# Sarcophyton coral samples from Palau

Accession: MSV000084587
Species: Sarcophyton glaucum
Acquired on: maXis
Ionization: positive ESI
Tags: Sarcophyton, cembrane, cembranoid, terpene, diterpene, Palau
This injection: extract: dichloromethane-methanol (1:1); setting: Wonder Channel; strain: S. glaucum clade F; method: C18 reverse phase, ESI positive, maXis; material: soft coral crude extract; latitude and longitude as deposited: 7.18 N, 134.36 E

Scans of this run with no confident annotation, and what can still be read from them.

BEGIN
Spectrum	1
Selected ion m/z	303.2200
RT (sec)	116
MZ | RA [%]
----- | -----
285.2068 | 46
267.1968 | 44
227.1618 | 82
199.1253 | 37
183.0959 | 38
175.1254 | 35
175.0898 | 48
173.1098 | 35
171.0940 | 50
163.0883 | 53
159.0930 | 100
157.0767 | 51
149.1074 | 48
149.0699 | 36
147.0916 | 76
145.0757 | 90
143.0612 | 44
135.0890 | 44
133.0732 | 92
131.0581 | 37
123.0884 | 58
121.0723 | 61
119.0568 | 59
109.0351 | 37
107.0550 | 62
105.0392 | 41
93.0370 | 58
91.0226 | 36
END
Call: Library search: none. No confident formula. Low-mass fragments fit 149.1074 C9H13N2+.

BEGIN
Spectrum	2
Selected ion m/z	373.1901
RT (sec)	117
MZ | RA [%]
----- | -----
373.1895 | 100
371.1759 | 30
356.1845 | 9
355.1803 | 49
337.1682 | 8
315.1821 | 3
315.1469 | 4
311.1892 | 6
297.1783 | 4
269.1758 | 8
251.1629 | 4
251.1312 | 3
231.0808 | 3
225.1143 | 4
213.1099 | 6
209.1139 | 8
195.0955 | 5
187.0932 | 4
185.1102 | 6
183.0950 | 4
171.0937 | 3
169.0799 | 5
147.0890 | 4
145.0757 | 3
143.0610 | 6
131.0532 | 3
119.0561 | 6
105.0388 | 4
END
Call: Ion formula probably C24H25N2O2+. A better scan would help confirm this.

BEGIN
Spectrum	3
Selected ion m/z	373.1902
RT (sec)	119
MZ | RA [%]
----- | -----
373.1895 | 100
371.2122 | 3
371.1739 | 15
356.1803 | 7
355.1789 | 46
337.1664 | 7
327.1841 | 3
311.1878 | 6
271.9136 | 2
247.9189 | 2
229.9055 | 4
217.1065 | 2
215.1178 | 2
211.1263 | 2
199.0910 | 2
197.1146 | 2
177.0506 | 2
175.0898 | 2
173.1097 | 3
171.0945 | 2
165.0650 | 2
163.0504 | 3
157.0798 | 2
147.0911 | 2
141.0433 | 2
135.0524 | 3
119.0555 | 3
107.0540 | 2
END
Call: Ion formula probably C24H25N2O2+. A better scan would help confirm this.

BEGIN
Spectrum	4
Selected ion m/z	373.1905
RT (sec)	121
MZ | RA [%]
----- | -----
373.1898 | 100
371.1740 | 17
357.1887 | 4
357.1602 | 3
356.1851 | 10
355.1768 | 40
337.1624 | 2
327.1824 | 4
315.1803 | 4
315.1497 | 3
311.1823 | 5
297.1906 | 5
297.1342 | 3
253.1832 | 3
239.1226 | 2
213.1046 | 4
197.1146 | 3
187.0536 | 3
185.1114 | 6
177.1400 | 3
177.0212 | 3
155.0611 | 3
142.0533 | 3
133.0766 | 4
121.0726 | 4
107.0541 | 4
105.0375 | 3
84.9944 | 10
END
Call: Ion formula probably C24H25N2O2+. A better scan would help confirm this.

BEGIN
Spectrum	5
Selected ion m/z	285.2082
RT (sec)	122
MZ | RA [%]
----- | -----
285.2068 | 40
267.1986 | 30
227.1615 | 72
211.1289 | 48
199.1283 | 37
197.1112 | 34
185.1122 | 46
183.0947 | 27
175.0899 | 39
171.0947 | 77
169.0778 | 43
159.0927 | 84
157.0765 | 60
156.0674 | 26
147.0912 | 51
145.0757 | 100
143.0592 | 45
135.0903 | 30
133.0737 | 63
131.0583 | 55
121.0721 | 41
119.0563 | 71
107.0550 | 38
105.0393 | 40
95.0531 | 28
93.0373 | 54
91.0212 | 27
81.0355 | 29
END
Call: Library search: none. No confident formula. Low-mass fragments fit 157.0765 C10H9N2+, 145.0757 C9H9N2+.

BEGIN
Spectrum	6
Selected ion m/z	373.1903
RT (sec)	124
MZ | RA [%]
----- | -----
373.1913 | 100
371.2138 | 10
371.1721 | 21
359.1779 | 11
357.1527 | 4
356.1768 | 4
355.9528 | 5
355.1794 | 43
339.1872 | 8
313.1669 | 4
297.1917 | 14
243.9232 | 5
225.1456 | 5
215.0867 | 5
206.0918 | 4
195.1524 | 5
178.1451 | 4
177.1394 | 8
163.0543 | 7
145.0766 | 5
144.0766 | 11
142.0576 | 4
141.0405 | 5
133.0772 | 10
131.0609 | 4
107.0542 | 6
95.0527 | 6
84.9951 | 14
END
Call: Ion formula probably C24H25N2O2+. A better scan would help confirm this.

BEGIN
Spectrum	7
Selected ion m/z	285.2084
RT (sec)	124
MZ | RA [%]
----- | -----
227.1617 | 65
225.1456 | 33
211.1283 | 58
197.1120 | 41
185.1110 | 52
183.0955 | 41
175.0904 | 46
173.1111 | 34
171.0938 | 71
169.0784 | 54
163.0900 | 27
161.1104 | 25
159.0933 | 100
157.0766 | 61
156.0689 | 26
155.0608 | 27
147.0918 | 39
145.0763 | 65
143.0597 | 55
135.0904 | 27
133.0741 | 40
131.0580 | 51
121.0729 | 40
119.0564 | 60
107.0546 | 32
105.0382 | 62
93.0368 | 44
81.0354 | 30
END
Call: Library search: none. No confident formula. Low-mass fragments fit 155.0608 C10H7N2+, 145.0763 C9H9N2+.

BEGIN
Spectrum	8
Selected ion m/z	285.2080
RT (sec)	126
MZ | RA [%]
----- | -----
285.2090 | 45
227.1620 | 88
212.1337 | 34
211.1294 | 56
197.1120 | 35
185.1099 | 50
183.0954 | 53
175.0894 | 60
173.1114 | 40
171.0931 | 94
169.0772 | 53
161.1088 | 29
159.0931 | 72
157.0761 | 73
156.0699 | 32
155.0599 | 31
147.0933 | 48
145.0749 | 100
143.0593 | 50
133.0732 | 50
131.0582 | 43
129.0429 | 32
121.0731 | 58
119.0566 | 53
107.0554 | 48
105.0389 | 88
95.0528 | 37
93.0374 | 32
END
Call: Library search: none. No confident formula. Low-mass fragments fit 157.0761 C10H9N2+.

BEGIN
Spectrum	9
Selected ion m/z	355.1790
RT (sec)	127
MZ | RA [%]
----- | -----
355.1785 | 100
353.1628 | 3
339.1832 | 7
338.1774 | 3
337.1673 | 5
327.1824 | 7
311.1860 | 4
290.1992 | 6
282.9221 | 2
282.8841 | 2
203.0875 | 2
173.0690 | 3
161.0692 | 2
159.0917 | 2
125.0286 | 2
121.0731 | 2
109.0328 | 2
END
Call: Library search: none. Candidate ion formulas, none certain: C17H28N2O4P+ (59% of fragment height). The first would be C17H27N2O4P as [M+H]+. Under C17H28N2O4P+: main product ions: 337.1673 C17H26N2O3P+, 327.1824 C16H28N2O3P+, 173.0690 C3H14N2O4P+, 159.0917 C10H11N2+. Neutral losses: H2O to 337.1673, CO to 327.1824.

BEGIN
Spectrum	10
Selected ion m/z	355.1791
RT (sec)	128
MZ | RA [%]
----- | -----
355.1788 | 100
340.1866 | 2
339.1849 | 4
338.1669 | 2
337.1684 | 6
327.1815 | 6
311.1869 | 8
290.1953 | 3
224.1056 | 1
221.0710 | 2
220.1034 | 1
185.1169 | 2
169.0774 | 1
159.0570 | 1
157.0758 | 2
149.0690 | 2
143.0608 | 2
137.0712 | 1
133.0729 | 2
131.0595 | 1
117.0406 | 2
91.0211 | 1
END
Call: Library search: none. No confident formula. Neutral losses: H2O to 337.1684. Low-mass fragments fit 157.0758 C10H9N2+, 143.0608 C9H7N2+, 137.0712 C7H9N2O+.

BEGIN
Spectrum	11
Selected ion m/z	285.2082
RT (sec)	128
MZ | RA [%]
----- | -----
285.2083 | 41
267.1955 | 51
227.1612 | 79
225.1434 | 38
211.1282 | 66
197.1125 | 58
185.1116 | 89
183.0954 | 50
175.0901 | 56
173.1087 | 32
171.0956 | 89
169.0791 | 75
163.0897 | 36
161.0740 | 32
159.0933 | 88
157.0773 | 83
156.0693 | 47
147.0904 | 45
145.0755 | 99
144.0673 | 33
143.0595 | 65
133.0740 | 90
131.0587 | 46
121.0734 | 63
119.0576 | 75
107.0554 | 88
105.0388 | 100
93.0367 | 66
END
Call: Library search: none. No confident formula. Low-mass fragments fit 145.0755 C9H9N2+.

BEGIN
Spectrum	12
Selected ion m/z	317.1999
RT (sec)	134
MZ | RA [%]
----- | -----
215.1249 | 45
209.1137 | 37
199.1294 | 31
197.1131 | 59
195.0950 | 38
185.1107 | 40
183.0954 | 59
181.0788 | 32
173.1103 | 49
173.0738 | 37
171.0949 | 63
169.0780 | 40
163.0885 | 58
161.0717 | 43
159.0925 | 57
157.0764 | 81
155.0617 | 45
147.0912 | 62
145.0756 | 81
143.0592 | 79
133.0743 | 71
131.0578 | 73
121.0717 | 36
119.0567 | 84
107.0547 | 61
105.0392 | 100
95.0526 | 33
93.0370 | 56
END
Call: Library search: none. No confident formula. Low-mass fragments fit 157.0764 C10H9N2+, 145.0756 C9H9N2+.

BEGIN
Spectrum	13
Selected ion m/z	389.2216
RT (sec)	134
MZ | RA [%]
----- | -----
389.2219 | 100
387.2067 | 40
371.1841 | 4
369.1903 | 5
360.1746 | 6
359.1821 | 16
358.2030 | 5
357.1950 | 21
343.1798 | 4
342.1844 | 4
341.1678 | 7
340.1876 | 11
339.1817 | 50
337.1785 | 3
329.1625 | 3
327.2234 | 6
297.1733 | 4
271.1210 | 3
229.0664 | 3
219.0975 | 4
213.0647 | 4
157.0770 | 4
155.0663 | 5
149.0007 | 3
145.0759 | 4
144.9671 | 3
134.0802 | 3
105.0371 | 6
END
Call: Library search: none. No confident formula. Neutral losses: CH4O to 357.1950. Low-mass fragments fit 145.0759 C9H9N2+.

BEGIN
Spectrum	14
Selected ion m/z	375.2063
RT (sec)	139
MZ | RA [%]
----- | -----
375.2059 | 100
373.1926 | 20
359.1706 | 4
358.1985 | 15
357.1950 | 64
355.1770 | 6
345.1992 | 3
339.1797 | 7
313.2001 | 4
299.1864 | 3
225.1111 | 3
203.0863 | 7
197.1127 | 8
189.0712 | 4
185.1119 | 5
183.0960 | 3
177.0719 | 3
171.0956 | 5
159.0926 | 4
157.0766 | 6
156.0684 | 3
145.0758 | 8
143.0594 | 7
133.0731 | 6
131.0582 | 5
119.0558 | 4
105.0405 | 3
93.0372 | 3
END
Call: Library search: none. No confident formula. Neutral losses: H2O to 357.1950. Low-mass fragments fit 157.0766 C10H9N2+, 145.0758 C9H9N2+.

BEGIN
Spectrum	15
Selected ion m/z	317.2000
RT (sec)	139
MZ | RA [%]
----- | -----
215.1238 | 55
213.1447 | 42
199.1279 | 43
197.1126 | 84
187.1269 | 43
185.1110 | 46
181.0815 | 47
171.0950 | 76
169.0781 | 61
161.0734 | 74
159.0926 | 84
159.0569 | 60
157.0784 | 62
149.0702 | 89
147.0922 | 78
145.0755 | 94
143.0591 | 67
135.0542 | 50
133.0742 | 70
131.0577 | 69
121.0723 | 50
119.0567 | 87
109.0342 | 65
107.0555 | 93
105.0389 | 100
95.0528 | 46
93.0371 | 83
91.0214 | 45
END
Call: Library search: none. No confident formula. Low-mass fragments fit 145.0755 C9H9N2+.

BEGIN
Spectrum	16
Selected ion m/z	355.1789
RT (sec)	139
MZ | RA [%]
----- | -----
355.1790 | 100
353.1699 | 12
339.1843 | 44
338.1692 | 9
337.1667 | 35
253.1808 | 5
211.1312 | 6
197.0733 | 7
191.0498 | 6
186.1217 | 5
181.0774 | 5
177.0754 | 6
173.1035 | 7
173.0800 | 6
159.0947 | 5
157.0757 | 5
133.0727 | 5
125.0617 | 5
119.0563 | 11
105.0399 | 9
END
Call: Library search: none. Candidate ion formulas, none certain: C17H28N2O4P+ (39% of fragment height). The first would be C17H27N2O4P as [M+H]+. Under C17H28N2O4P+: assigned ions: 337.1667 C17H26N2O3P+, 157.0757 C10H9N2+. Neutral losses: H2O to 337.1667.

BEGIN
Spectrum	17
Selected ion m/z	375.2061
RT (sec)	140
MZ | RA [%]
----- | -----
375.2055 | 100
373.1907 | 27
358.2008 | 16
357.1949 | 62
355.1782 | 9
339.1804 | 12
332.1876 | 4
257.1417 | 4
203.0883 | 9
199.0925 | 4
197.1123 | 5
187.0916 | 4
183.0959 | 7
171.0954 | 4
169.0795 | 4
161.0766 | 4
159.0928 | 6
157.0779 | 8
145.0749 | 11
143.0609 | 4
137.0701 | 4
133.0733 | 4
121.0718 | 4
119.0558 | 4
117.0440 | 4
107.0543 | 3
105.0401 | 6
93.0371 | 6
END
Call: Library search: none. No confident formula. Neutral losses: H2O to 357.1949. Low-mass fragments fit 143.0609 C9H7N2+.

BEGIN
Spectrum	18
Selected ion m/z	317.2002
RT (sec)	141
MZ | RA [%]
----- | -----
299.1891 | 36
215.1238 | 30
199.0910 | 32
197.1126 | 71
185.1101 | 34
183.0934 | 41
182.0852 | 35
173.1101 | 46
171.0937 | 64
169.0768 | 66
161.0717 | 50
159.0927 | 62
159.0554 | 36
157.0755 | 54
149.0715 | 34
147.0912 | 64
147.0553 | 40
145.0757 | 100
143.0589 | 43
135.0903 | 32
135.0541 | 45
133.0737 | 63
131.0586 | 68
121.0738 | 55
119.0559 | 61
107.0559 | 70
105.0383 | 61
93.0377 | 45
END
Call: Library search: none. No confident formula. Neutral losses: H2O to 299.1891. Low-mass fragments fit 157.0755 C10H9N2+, 145.0757 C9H9N2+.

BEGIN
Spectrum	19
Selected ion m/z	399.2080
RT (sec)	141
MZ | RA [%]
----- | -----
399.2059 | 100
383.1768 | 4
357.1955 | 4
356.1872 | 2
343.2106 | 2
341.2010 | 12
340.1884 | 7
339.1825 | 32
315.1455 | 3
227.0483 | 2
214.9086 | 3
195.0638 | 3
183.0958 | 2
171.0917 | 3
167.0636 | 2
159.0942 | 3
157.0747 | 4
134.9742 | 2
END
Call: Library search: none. No confident formula. Neutral losses: C2H2O to 357.1955. Low-mass fragments fit 171.0917 C11H11N2+.
